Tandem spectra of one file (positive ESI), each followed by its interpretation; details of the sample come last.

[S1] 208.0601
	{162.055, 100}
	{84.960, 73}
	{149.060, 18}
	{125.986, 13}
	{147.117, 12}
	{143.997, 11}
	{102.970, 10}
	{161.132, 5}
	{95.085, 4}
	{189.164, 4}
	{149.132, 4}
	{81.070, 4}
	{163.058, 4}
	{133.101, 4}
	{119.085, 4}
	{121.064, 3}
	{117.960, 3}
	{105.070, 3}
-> Likely formula C10H9NO4 ([M+H]+, ion C10H10NO4+). Observed at 315 s.
Fragment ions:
m/z 162.055 C9H8NO2+ (CH2O2 lost)
m/z 149.060 C9H9O2+ (CHNO2 lost)

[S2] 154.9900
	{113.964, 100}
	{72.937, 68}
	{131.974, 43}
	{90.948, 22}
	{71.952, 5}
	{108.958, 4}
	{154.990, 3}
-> Likely inorganic or metal-containing ion. Observed at 311 s.

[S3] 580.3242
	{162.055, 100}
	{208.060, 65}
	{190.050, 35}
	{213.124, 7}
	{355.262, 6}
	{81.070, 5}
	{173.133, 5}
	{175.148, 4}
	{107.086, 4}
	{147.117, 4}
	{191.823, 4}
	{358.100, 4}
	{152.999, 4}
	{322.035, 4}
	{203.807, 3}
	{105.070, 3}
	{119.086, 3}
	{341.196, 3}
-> Fragments with one fitting formula: 173.133 C13H17+, 81.070 C6H9+. No formula scored well. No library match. Observed at 319 s.

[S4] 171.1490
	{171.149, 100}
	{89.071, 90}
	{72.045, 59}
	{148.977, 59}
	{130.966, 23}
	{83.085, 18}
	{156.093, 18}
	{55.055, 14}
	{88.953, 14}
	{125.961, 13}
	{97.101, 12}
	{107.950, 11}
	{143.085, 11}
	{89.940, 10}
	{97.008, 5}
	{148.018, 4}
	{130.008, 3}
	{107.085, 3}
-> [M+H]+ of C9H18N2O; best candidate, uncertain: 3-Cyclohexyl-1,1-dimethylurea, CN(C)C(=O)NC1CCCCC1. Observed at 314 s.
Candidates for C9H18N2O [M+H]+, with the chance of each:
3-Cyclohexyl-1,1-dimethylurea, CN(C)C(=O)NC1CCCCC1 0.59
something else 0.41
Fragment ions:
m/z 171.149 precursor
m/z 97.101 C7H13+ (C2H6N2O lost)
m/z 89.071 C3H9N2O+ (C6H10 lost)
m/z 83.085 C6H11+ (C3H8N2O lost)
m/z 72.045 C3H6NO+ (C6H13N lost)
m/z 55.055 C4H7+

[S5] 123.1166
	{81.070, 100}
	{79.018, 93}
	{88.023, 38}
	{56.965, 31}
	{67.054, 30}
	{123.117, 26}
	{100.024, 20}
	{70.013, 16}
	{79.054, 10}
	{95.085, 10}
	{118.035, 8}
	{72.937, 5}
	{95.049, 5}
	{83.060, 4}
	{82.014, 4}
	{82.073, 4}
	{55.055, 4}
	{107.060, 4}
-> Composition C9H15+; not identified further. Some main peaks are unassigned, so the spectrum may be mixed. Observed at 322 s.

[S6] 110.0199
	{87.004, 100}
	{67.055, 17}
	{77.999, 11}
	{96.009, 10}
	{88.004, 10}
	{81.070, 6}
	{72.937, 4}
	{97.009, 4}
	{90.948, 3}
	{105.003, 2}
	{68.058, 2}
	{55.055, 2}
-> No formula scored well. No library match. Observed at 318 s.

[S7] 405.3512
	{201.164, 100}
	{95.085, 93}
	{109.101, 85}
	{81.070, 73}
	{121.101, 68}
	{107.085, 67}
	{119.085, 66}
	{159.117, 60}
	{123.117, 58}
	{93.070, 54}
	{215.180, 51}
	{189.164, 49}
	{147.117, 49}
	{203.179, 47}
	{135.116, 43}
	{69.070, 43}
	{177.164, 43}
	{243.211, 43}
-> Tentative formulas, best first: C30H45+ 0.88. Assuming C30H45+: assigned ions: 243.211 C18H27+, 215.180 C16H23+, 203.179 C15H23+, 201.164 C15H21+, 189.164 C14H21+, 177.164 C13H21+, 159.117 C12H15+, 147.117 C11H15+, 135.116 C10H15+, 123.117 C9H15+, 121.101 C9H13+, 119.085 C9H11+, 109.101 C8H13+, 107.085 C8H11+, 95.085 C7H11+, 93.070 C7H9+, 81.070 C6H9+, 69.070 C5H9+. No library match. Observed at 319 s.

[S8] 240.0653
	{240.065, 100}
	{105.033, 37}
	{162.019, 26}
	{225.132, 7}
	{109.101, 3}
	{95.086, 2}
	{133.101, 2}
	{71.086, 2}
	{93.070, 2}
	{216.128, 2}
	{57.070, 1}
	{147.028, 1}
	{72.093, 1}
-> Likely formula C14H9NO3 ([M+H]+, ion C14H10NO3+). Observed at 314 s.
Candidates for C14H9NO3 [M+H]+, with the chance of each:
6-Benzoyl-2(3H)-benzoxazolone, O=C(c1ccccc1)c1ccc2nc(O)oc2c1 0.15
something else 0.85
Fragment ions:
m/z 240.065 precursor
m/z 105.033 C7H5O+

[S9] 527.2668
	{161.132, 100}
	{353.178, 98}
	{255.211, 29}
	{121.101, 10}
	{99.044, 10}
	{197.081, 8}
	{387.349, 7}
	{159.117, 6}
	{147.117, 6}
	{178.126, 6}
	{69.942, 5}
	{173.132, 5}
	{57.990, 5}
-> Fragments with one fitting formula: 173.132 C13H17+, 161.132 C12H17+, 159.117 C12H15+, 147.117 C11H15+, 121.101 C9H13+, 99.044 C5H7O2+. Tentative formulas, best first: C27H43O8S+ 0.18. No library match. Observed at 319 s.

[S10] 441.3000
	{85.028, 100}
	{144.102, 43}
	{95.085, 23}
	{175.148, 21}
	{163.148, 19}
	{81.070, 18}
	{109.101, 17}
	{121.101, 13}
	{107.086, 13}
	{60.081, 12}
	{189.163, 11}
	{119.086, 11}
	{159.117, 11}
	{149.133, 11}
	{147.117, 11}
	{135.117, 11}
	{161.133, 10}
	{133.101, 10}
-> Likely formula C28H40O4 ([M+H]+, ion C28H41O4+). This scan alone may not settle the call. Observed at 318 s.
Fragment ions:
m/z 189.163 C14H21+
m/z 175.148 C13H19+
m/z 163.148 C12H19+
m/z 161.133 C12H17+
m/z 159.117 C12H15+
m/z 149.133 C11H17+
m/z 147.117 C11H15+
m/z 135.117 C10H15+
m/z 133.101 C10H13+
m/z 121.101 C9H13+
m/z 119.086 C9H11+
m/z 109.101 C8H13+
m/z 107.086 C8H11+
m/z 95.085 C7H11+
m/z 85.028 C4H5O2+
m/z 81.070 C6H9+

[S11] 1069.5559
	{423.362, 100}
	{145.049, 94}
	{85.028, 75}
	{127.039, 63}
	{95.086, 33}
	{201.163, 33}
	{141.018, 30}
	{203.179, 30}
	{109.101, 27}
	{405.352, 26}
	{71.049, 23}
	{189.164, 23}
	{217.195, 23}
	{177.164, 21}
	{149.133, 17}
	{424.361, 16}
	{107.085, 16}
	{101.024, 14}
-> [M+H]+ of C54H84O21; probably Soyasaponin bg, CC1=C(O)C(=O)CC(OC2CC(C)(C)CC3C4=CCC5C6(C)CCC(OC7OC(C(=O)O)C(O)C(O)C7OC7OC(CO)C(O)C(O)C7OC7OC(C)C(O)C(O)C7O)C(C)(CO)C6CCC5(C)C4(C)CCC23C)O1 or a near isomer. Observed at 321 s.
Candidates, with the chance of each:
Soyasaponin bg, CC1=C(O)C(=O)CC(OC2CC(C)(C)CC3C4=CCC5C6(C)CCC(OC7OC(C(=O)O)C(O)C(O)C7OC7OC(CO)C(O)C(O)C7OC7OC(C)C(O)C(O)C7O)C(C)(CO)C6CCC5(C)C4(C)CCC23C)O1 as [M+H]+ 0.21
Primulic acid, CC1OC(OC2C(OC3CCC4(C)C(CCC5(C)C4CC=C4C6CC(C)(C)CCC6(CO)C(O)CC45C)C3(C)C)OC(C(=O)O)C(OC3OC(COC4OC(CO)C(O)C(O)C4O)C(O)C(O)C3O)C2O)C(O)C(O)C1O as [M+H-2H2O]+ 0.03
something else 0.76
Fragment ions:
m/z 423.362 C30H47O+
m/z 405.352 C30H45+
m/z 217.195 C16H25+
m/z 203.179 C15H23+
m/z 201.163 C15H21+
m/z 189.164 C14H21+
m/z 177.164 C13H21+
m/z 149.133 C11H17+
m/z 145.049 C6H9O4+
m/z 141.018 C6H5O4+
m/z 127.039 C6H7O3+
m/z 109.101 C8H13+
m/z 107.085 C8H11+
m/z 101.024 C4H5O3+
m/z 95.086 C7H11+
m/z 85.028 C4H5O2+
m/z 71.049 C4H7O+

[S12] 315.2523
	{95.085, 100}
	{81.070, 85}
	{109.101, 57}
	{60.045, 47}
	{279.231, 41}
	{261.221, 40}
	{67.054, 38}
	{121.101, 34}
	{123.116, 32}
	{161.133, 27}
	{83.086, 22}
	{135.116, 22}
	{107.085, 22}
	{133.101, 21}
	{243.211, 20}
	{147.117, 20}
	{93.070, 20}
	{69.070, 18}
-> A weak lead: FA 18:1;O2, C18H34O4, [M+H]+. Observed at 321 s.
Fragment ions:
m/z 279.231 C18H31O2+ (2 H2O lost)
m/z 261.221 C18H29O+ (3 H2O lost)
m/z 243.211 C18H27+ (H8O4 lost)
m/z 161.133 C12H17+
m/z 147.117 C11H15+
m/z 135.116 C10H15+
m/z 133.101 C10H13+
m/z 123.116 C9H15+
m/z 121.101 C9H13+
m/z 109.101 C8H13+
m/z 107.085 C8H11+
m/z 95.085 C7H11+
m/z 93.070 C7H9+
m/z 83.086 C6H11+
m/z 81.070 C6H9+
m/z 69.070 C5H9+
m/z 67.054 C5H7+

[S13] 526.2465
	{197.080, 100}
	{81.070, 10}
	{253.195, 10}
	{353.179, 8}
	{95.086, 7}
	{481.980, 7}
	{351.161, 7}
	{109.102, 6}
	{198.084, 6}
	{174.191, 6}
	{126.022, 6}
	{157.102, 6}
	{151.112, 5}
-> Ion formula probably C26H40NO8S+. Observed at 314 s.
Fragment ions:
m/z 353.179 C19H29O4S+
m/z 351.161 C19H27O4S+
m/z 253.195 C19H25+
m/z 197.080 C10H13O4+
m/z 157.102 C12H13+
m/z 151.112 C10H15O+
m/z 126.022 C2H8NO3S+
m/z 109.102 C8H13+
m/z 95.086 C7H11+
m/z 81.070 C6H9+

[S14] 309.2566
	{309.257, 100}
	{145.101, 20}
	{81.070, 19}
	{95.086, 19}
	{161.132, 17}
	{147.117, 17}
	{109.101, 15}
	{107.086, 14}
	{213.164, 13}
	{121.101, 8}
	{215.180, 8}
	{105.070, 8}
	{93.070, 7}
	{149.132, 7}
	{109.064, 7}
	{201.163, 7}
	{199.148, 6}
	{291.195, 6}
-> Ion formula probably C23H33+. Observed at 315 s.
Fragment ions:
m/z 309.257 precursor
m/z 215.180 C16H23+ (C7H10 lost)
m/z 213.164 C16H21+ (C7H12 lost)
m/z 201.163 C15H21+
m/z 199.148 C15H19+
m/z 161.132 C12H17+
m/z 149.132 C11H17+
m/z 147.117 C11H15+
m/z 145.101 C11H13+
m/z 121.101 C9H13+
m/z 109.101 C8H13+
m/z 107.086 C8H11+
m/z 105.070 C8H9+
m/z 95.086 C7H11+
m/z 93.070 C7H9+
m/z 81.070 C6H9+

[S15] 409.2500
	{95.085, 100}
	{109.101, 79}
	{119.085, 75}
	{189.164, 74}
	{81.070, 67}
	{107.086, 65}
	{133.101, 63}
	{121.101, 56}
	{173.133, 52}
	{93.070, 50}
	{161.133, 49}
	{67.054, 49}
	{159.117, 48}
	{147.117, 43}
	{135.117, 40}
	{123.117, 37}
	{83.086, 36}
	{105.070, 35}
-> Fragments with one fitting formula: 173.133 C13H17+, 161.133 C12H17+, 159.117 C12H15+, 147.117 C11H15+, 135.117 C10H15+, 133.101 C10H13+, 123.117 C9H15+, 121.101 C9H13+, 119.085 C9H11+, 109.101 C8H13+, 107.086 C8H11+, 105.070 C8H9+, 95.085 C7H11+, 93.070 C7H9+, 83.086 C6H11+, 81.070 C6H9+, 67.054 C5H7+. No formula scored well. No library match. Observed at 313 s.

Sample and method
Organism or sample type: Mus musculus
Acquired on: Q Exactive
Material: stool
Treatment: BBS (control)
Time: post stress
Sleep: sleep deprivation
Latitude and longitude as deposited: 42.06 N, 87.67 W
Strain: C57BL/6N
Extract: methanol-water (1:1)
Method: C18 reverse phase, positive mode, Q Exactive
Title: ONR Primary - Stool
